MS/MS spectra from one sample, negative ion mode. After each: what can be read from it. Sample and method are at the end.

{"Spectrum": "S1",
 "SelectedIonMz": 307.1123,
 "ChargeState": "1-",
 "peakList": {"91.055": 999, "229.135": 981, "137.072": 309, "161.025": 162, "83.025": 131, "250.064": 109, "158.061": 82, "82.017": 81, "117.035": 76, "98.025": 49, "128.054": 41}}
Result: [M-H]- of C15H20N2O3S; best candidate, uncertain: benzylpenilloic acid, CC1(C)SC(CNC(=O)Cc2ccccc2)NC1C(=O)O. Likely class: Carboxylic acids and derivatives. (p = 0.56). Observed at 668 s.
Candidates for C15H20N2O3S [M-H]-, with the chance of each: benzylpenilloic acid, CC1(C)SC(CNC(=O)Cc2ccccc2)NC1C(=O)O (0.56); CC1(C)CNC(C(NC(=O)Cc2ccccc2)C(=O)O)S1 (0.03); not listed (0.41)
Peaks: 83.025 = C3H3N2O-; 91.055 = C7H7-; 98.025 = C4H4NO2-; 117.035 = C8H5O-; 128.054 = C6H10NS-; 137.072 = C7H9N2O-; 158.061 = C10H8NO-; 161.025 = C9H5O3-; 229.135 = C14H17N2O- (CH2O2S lost)

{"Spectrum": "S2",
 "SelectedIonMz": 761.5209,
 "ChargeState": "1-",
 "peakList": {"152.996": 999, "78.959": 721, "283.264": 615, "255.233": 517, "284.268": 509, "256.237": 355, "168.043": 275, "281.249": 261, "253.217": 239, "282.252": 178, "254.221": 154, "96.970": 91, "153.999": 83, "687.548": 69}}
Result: Probably PS 34:1, C40H76NO10P, as [M-H]-. The selected precursor is its M+1 isotope peak. (p = 0.76). Observed at 672 s.

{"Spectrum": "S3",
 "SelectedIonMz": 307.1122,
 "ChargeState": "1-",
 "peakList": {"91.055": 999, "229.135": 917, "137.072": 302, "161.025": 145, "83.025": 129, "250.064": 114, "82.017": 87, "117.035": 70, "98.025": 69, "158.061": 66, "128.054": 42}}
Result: [M-H]- of C15H20N2O3S; best candidate, uncertain: benzylpenilloic acid, CC1(C)SC(CNC(=O)Cc2ccccc2)NC1C(=O)O. Likely class: Carboxylic acids and derivatives. (p = 0.56). Observed at 683 s.
Candidates for C15H20N2O3S [M-H]-, with the chance of each: benzylpenilloic acid, CC1(C)SC(CNC(=O)Cc2ccccc2)NC1C(=O)O (0.56); CC1(C)CNC(C(NC(=O)Cc2ccccc2)C(=O)O)S1 (0.03); not listed (0.41)
Peaks: 83.025 = C3H3N2O-; 91.055 = C7H7-; 98.025 = C4H4NO2-; 117.035 = C8H5O-; 128.054 = C6H10NS-; 137.072 = C7H9N2O-; 158.061 = C10H8NO-; 161.025 = C9H5O3-; 229.135 = C14H17N2O- (CH2O2S lost)

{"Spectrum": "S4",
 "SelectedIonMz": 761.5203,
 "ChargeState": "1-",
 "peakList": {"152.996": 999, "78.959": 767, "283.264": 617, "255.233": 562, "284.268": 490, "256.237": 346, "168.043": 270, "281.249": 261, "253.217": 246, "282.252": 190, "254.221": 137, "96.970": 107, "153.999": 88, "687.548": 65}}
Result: Probably PS 34:1, C40H76NO10P, as [M-H]-. The selected precursor is its M+1 isotope peak. (p = 0.84). Observed at 687 s.

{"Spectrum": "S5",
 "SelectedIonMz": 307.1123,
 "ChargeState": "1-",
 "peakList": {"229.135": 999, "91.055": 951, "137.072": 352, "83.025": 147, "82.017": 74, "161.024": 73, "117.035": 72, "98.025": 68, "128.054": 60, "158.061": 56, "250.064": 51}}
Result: [M-H]- of C15H20N2O3S; best candidate, uncertain: benzylpenilloic acid, CC1(C)SC(CNC(=O)Cc2ccccc2)NC1C(=O)O. Likely class: Carboxylic acids and derivatives. (p = 0.56). Observed at 690 s.
Candidates for C15H20N2O3S [M-H]-, with the chance of each: benzylpenilloic acid, CC1(C)SC(CNC(=O)Cc2ccccc2)NC1C(=O)O (0.56); CC1(C)CNC(C(NC(=O)Cc2ccccc2)C(=O)O)S1 (0.03); not listed (0.41)
Peaks: 83.025 = C3H3N2O-; 91.055 = C7H7-; 98.025 = C4H4NO2-; 117.035 = C8H5O-; 128.054 = C6H10NS-; 137.072 = C7H9N2O-; 158.061 = C10H8NO-; 161.024 = C9H5O3-; 229.135 = C14H17N2O- (CH2O2S lost)

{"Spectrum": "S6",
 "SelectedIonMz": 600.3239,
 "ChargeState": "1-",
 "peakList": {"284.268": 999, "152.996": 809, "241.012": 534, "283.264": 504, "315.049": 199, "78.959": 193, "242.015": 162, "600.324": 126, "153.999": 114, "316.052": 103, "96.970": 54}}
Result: The ion is C27H52O12P-. Likely class: Glycerophospholipids. The selected precursor is its M+1 isotope peak. (p = 0.98). Observed at 696 s.

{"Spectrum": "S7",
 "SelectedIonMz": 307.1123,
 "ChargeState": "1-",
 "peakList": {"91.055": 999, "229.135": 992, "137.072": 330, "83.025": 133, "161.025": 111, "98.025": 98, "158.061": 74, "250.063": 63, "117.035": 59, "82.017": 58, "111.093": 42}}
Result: [M-H]- of C15H20N2O3S; best candidate, uncertain: benzylpenilloic acid, CC1(C)SC(CNC(=O)Cc2ccccc2)NC1C(=O)O. Likely class: Carboxylic acids and derivatives. (p = 0.56). Observed at 698 s.
Candidates for C15H20N2O3S [M-H]-, with the chance of each: benzylpenilloic acid, CC1(C)SC(CNC(=O)Cc2ccccc2)NC1C(=O)O (0.56); CC1(C)CNC(C(NC(=O)Cc2ccccc2)C(=O)O)S1 (0.03); not listed (0.41)
Peaks: 83.025 = C3H3N2O-; 91.055 = C7H7-; 98.025 = C4H4NO2-; 111.093 = C6H11N2-; 117.035 = C8H5O-; 137.072 = C7H9N2O-; 158.061 = C10H8NO-; 161.025 = C9H5O3-; 229.135 = C14H17N2O- (CH2O2S lost)

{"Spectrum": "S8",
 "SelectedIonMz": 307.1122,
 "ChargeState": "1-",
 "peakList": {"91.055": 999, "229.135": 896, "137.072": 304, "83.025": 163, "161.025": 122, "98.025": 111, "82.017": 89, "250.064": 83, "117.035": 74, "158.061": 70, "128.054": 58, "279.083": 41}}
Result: [M-H]- of C15H20N2O3S; best candidate, uncertain: benzylpenilloic acid, CC1(C)SC(CNC(=O)Cc2ccccc2)NC1C(=O)O. Likely class: Carboxylic acids and derivatives. (p = 0.56). Observed at 705 s.
Candidates for C15H20N2O3S [M-H]-, with the chance of each: benzylpenilloic acid, CC1(C)SC(CNC(=O)Cc2ccccc2)NC1C(=O)O (0.56); CC1(C)CNC(C(NC(=O)Cc2ccccc2)C(=O)O)S1 (0.03); not listed (0.41)
Peaks: 83.025 = C3H3N2O-; 91.055 = C7H7-; 98.025 = C4H4NO2-; 117.035 = C8H5O-; 128.054 = C6H10NS-; 137.072 = C7H9N2O-; 158.061 = C10H8NO-; 161.025 = C9H5O3-; 229.135 = C14H17N2O- (CH2O2S lost)

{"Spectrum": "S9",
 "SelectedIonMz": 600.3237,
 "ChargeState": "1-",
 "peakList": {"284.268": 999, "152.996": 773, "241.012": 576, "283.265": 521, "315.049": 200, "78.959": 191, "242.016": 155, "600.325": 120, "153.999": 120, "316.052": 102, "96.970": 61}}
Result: The ion is C27H52O12P-. Likely class: Glycerophospholipids. The selected precursor is its M+1 isotope peak. (p = 0.98). Observed at 711 s.

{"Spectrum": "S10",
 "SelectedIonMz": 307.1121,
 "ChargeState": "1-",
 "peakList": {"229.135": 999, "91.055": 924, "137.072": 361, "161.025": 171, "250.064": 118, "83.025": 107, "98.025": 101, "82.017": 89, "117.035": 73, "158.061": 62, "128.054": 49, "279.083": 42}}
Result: [M-H]- of C15H20N2O3S; best candidate, uncertain: benzylpenilloic acid, CC1(C)SC(CNC(=O)Cc2ccccc2)NC1C(=O)O. Likely class: Carboxylic acids and derivatives. (p = 0.56). Observed at 713 s.
Candidates for C15H20N2O3S [M-H]-, with the chance of each: benzylpenilloic acid, CC1(C)SC(CNC(=O)Cc2ccccc2)NC1C(=O)O (0.56); CC1(C)CNC(C(NC(=O)Cc2ccccc2)C(=O)O)S1 (0.03); not listed (0.41)
Peaks: 83.025 = C3H3N2O-; 91.055 = C7H7-; 98.025 = C4H4NO2-; 117.035 = C8H5O-; 128.054 = C6H10NS-; 137.072 = C7H9N2O-; 158.061 = C10H8NO-; 161.025 = C9H5O3-; 229.135 = C14H17N2O- (CH2O2S lost)

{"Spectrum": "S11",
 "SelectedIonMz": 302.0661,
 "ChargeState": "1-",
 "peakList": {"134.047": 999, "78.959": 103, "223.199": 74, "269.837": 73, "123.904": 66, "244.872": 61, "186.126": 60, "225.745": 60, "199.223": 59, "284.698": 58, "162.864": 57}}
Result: [M+Cl]- of C10H13N5O4; best candidate, uncertain: Adenosine, Nc1ncnc2c1ncn2C1OC(CO)C(O)C1O. (p = 0.64). Observed at 715 s.
Candidates for C10H13N5O4 [M+Cl]-, with the chance of each: Adenosine, Nc1ncnc2c1ncn2C1OC(CO)C(O)C1O (0.64); not listed (0.36)
Peaks: 78.959 = CClO2-; 134.047 = C5H4N5-

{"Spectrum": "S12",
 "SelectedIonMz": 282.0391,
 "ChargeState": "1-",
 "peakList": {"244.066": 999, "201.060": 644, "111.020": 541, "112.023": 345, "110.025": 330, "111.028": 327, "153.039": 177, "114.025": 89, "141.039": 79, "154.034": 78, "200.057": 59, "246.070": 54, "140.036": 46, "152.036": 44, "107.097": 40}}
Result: Small ions: 111.020 C4H3N2O2-, 110.025 C5H4NO2-. No confident formula. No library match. Observed at 716 s.

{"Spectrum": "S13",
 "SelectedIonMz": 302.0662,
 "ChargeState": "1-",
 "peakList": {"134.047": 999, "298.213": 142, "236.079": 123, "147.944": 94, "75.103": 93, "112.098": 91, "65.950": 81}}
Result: [M+Cl]- of C10H13N5O4; best candidate, uncertain: Adenosine, Nc1ncnc2c1ncn2C1OC(CO)C(O)C1O. (p = 0.64). Observed at 722 s.
Candidates for C10H13N5O4 [M+Cl]-, with the chance of each: Adenosine, Nc1ncnc2c1ncn2C1OC(CO)C(O)C1O (0.64); not listed (0.36)
Peaks: 134.047 = C5H4N5-; 236.079 = C9H10N5O3- (CH3ClO lost)

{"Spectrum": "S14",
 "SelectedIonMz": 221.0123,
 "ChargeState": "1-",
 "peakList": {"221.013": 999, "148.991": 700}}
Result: Likely metal adduct ion. (p = 0.58). Observed at 725 s.

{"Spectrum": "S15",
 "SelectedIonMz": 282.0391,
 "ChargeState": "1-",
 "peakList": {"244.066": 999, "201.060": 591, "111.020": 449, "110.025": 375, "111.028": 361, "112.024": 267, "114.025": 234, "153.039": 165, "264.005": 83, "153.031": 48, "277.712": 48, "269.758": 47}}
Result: Small ions: 111.020 C4H3N2O2-, 110.025 C5H4NO2-. No confident formula. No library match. Observed at 725 s.

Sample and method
Organism: Mus musculus
MS platform: Thermo Exactive Plus Orbitrap
Material: bone marrow-derived macrophages
Treatment: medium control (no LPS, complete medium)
Method: HILIC, negative mode
Time: 9 h
Genotype: wild type
Run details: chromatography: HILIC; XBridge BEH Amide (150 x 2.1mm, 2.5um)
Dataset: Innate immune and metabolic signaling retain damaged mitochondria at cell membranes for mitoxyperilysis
